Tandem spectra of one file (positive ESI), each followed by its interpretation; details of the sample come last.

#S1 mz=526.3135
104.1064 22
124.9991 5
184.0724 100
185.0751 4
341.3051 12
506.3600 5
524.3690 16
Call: A weak lead: LPS 18:0, C24H48NO9P, [M+H]+. Estimated probability 0.55. tR 7.1 min.
Annotated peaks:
  104.1064: C5H14NO+
  124.9991: C2H6O4P+
  184.0724: C5H15NO4P+
  341.3051: C21H41O3+

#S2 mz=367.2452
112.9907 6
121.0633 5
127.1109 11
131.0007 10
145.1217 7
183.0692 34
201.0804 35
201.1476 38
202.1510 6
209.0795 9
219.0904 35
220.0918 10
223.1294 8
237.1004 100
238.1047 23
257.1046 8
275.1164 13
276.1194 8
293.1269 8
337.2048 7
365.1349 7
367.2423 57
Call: The ion is C19H36NaO5+. Another ion of the same compound would help confirm this. Much of the strong signal is not assigned to this ion. tR 7.6 min.

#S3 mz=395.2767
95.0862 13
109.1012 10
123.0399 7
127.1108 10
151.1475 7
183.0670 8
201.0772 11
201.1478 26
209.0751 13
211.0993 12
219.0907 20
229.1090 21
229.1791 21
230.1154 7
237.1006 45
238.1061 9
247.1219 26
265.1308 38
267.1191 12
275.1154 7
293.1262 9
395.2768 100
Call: Fragments with one fitting formula: 151.1475 C11H19+, 109.1012 C8H13+, 95.0862 C7H11+. tR 8.3 min.

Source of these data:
Species: Homo sapiens
Instrument: maXis
Method: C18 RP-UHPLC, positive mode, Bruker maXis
Clinical group: preterm infant
Material: milk feed
Title: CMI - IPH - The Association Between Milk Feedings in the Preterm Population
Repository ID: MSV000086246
